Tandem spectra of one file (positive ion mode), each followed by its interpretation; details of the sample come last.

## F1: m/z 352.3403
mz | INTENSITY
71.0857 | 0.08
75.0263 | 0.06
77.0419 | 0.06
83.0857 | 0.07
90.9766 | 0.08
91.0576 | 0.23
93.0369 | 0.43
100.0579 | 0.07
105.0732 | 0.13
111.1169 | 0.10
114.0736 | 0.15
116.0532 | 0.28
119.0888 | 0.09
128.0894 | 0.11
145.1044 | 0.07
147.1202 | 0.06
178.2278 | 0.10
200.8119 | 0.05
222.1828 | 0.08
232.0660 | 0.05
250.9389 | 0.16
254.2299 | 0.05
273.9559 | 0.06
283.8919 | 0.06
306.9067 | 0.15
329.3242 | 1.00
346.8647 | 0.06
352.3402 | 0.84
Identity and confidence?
Low-mass fragments fit 111.1169 C8H15+, 83.0857 C6H11+, 71.0857 C5H11+. Energy setting: 20.

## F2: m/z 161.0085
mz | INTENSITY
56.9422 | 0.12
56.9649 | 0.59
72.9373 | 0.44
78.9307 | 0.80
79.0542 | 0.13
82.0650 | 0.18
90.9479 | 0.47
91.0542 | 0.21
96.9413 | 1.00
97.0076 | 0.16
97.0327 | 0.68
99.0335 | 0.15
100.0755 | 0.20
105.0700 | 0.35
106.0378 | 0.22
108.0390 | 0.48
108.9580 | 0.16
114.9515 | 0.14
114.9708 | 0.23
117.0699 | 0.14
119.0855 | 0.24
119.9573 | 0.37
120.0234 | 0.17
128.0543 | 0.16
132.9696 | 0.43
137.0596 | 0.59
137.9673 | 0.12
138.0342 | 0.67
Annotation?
Unknown. Energy setting: 40.

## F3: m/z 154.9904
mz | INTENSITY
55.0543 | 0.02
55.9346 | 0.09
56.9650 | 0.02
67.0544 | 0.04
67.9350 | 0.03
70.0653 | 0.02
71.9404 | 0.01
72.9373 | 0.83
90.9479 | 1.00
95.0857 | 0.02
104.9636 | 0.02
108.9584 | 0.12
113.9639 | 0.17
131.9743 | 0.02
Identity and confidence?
Likely inorganic or metal-containing ion. (p = 0.80). Energy setting: 60.

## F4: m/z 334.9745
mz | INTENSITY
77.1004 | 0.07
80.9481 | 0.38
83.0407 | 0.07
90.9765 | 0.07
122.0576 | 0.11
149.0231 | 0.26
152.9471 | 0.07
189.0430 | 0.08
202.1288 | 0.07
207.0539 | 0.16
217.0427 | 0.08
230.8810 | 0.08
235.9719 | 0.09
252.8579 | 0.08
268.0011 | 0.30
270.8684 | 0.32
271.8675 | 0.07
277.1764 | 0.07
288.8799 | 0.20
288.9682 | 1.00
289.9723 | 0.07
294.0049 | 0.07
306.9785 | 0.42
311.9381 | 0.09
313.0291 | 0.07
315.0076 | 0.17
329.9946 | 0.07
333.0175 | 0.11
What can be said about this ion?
Precursor loses CH2O2 to 288.9682. Energy setting: 20.

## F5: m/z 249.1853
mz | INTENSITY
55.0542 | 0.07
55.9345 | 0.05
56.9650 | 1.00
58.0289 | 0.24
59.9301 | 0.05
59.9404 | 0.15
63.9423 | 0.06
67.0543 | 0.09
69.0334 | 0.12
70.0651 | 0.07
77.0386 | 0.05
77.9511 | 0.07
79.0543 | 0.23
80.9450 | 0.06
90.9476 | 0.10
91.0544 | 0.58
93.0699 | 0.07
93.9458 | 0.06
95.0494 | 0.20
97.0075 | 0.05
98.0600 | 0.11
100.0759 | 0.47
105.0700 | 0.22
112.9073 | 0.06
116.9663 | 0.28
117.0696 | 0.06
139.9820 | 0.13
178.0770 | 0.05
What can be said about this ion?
Best ion formula, uncertain: C16H25O2+. Much of the strong signal is not assigned to this ion. Energy setting: 80.

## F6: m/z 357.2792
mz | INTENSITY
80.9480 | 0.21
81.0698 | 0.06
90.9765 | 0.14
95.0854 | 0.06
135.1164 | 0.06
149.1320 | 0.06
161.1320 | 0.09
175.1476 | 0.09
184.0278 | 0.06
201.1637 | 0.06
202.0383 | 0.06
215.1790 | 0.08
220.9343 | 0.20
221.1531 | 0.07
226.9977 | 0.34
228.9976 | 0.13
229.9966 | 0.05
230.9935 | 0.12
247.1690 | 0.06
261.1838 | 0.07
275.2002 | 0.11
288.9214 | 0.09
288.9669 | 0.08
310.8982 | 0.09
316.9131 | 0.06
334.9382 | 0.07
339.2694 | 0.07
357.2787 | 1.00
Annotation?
Best ion formula, uncertain: C24H37O2+. Energy setting: 20.

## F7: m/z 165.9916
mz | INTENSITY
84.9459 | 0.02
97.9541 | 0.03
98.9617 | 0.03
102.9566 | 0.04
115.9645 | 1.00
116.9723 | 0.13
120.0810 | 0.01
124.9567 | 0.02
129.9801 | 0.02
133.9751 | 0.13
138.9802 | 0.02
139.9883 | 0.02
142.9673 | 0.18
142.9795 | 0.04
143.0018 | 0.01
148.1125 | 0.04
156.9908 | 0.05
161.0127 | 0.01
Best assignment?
Likely inorganic or metal-containing ion. (p = 0.80). Energy setting: 20.

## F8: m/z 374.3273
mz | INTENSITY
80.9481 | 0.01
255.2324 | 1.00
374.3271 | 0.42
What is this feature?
Tentatively bis(2-hydroxyethyl)-methyl-(2-tetradecanoyloxyethyl)azanium, CCCCCCCCCCCCCC(=O)OCC[N+](C)(CCO)CCO or a related isomer (C21H44NO4, [M]+). This scan alone may not settle the call. (p = 0.69). Energy setting: 25.
Peak formulas, by exact mass: 255.2324 C16H31O2+; 374.3271 C21H44NO4+ (precursor)
Ranked candidates for C21H44NO4 [M]+: bis(2-hydroxyethyl)-methyl-(2-tetradecanoyloxyethyl)azanium, CCCCCCCCCCCCCC(=O)OCC[N+](C)(CCO)CCO 0.69; something else 0.31

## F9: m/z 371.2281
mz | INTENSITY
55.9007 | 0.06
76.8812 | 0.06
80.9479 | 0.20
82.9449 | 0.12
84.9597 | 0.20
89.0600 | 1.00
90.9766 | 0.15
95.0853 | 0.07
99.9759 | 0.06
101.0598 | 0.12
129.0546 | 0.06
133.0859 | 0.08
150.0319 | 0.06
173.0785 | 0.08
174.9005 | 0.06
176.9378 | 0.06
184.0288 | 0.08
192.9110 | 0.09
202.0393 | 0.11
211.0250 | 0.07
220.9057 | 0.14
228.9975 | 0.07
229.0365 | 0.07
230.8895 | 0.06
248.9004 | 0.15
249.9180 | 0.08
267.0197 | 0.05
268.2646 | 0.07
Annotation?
[M+H]+ of C16H34O9; best candidate, uncertain: Octaethylene glycol, OCCOCCOCCOCCOCCOCCOCCOCCO. (p = 0.65). Energy setting: 40.
Peak formulas, by exact mass: 89.0600 C4H9O2+; 95.0853 C7H11+; 101.0598 C5H9O2+; 129.0546 C6H9O3+; 133.0859 C6H13O3+
Ranked candidates for C16H34O9 [M+H]+: Octaethylene glycol, OCCOCCOCCOCCOCCOCCOCCOCCO 0.65; something else 0.35

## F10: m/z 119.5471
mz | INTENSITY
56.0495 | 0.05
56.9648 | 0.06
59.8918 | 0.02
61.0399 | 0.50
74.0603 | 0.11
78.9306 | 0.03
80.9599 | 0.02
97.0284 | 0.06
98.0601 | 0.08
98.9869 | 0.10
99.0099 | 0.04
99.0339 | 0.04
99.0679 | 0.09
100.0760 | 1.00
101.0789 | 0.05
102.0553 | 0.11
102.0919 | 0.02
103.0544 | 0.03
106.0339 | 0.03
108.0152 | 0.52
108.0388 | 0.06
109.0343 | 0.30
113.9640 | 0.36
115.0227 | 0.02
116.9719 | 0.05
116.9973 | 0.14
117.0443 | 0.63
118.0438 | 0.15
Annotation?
Not annotated. Energy setting: 10.

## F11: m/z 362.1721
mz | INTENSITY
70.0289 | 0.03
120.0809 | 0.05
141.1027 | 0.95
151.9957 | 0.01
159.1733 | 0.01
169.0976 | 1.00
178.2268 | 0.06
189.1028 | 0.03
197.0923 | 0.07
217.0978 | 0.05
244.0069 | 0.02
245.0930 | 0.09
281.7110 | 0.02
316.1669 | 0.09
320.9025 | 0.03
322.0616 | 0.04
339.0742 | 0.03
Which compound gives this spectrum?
Likely formula C18H23N3O5 ([M+H]+, ion C18H24N3O5+). Class: Carboxylic acids and derivatives. (p = 0.75). Energy setting: 25.
Peak formulas, by exact mass: 120.0809 C8H10N+; 141.1027 C7H13N2O+; 169.0976 C8H13N2O2+; 197.0923 C9H13N2O3+; 217.0978 C12H13N2O2+; 245.0930 C13H13N2O3+; 316.1669 C17H22N3O3+
Ranked candidates for C18H23N3O5 [M+H]+: CC(C)C1N=C(O)C(CC(=O)NC(Cc2ccccc2)C(=O)O)N=C1O (in silico) 0.14; something else 0.86

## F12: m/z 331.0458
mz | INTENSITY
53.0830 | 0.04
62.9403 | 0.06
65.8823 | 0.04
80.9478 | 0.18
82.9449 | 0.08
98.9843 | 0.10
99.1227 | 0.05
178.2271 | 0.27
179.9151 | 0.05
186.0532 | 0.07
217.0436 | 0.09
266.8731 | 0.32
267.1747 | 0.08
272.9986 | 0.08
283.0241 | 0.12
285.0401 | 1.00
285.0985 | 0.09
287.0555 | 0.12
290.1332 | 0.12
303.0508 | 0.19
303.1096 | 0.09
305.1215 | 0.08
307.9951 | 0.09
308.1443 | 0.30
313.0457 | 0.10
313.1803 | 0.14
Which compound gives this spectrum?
Precursor loses CO to 303.0508, CO2 to 287.0555, CH2O2 to 285.0401. Energy setting: 20.

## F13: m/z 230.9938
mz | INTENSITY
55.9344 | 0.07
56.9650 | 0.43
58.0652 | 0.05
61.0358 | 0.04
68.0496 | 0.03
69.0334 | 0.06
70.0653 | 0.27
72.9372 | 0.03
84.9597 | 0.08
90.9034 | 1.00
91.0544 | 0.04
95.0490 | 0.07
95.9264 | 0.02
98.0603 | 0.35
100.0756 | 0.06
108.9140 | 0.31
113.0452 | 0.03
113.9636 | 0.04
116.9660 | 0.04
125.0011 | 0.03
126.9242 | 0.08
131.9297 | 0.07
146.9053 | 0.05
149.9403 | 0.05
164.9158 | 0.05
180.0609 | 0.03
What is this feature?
Low-mass fragments fit 95.0490 C6H7O+, 69.0334 C4H5O+. Energy setting: 80.

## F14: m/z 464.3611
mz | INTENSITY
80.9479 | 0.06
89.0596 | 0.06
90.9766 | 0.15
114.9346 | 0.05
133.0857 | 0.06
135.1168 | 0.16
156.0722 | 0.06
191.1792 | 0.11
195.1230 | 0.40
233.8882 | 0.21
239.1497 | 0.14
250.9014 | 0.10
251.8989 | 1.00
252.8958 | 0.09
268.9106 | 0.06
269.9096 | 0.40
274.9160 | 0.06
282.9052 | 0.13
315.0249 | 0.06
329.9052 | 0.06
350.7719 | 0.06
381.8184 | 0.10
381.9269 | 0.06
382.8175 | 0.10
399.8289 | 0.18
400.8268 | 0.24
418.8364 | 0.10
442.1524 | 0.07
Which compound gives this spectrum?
Low-mass fragments fit 135.1168 C10H15+, 133.0857 C6H13O3+, 89.0596 C4H9O2+. Energy setting: 20.

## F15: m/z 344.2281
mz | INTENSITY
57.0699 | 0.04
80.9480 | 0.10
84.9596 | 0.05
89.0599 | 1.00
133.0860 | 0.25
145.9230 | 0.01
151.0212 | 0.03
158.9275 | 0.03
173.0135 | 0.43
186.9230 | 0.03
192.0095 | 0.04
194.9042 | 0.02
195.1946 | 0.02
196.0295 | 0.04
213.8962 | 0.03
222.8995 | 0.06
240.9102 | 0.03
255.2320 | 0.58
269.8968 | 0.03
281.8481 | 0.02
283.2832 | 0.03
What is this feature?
[M+NH4]+ of C14H30O8; best candidate, uncertain: heptaethylene glycol, OCCOCCOCCOCCOCCOCCOCCO. Class: Organooxygen compounds. (p = 0.67). Energy setting: 40.
Peak formulas, by exact mass: 89.0599 C4H9O2+; 133.0860 C6H13O3+
Ranked candidates for C14H30O8 [M+NH4]+: heptaethylene glycol, OCCOCCOCCOCCOCCOCCOCCO 0.67; something else 0.33

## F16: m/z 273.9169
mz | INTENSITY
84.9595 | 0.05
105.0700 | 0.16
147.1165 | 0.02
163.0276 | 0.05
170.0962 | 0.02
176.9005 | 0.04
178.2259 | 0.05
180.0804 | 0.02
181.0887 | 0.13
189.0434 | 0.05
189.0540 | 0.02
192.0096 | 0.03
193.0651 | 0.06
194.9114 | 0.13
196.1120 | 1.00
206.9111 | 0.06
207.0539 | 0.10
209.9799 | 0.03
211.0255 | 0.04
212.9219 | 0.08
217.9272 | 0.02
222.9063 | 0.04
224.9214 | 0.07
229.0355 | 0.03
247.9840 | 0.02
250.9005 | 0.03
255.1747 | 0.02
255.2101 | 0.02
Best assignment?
Likely inorganic or metal-containing ion. (p = 0.80). Energy setting: 25.

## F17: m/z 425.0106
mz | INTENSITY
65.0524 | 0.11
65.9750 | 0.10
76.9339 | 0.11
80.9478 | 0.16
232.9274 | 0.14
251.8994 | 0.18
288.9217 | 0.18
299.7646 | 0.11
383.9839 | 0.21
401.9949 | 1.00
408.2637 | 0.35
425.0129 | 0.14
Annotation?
Likely inorganic or metal-containing ion. (p = 0.65). Energy setting: 20.

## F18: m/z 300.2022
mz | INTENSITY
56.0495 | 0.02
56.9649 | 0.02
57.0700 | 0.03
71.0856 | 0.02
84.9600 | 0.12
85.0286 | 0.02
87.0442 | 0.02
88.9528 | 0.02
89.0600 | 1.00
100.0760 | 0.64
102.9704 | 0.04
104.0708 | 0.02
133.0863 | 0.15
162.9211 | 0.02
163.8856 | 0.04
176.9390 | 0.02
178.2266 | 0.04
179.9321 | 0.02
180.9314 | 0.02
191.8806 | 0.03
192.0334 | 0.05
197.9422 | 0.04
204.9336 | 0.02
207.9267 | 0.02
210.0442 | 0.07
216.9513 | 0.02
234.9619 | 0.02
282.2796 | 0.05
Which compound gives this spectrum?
Composition C12H30NO7+; not identified further. Class: Organooxygen compounds. This scan alone may not settle the call. (p = 0.94). Energy setting: 40.
Peak formulas, by exact mass: 89.0600 C4H9O2+; 133.0863 C6H13O3+

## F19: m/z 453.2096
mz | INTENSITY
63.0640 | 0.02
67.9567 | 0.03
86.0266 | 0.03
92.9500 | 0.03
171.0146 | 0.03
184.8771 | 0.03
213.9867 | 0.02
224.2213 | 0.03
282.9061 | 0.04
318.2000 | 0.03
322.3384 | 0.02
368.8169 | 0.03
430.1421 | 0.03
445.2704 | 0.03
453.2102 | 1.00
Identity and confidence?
Composition C18H38KO10+; not identified further. This ion alone may not settle the call. Energy setting: 20.

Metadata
Study organism: Homo sapiens
Dataset: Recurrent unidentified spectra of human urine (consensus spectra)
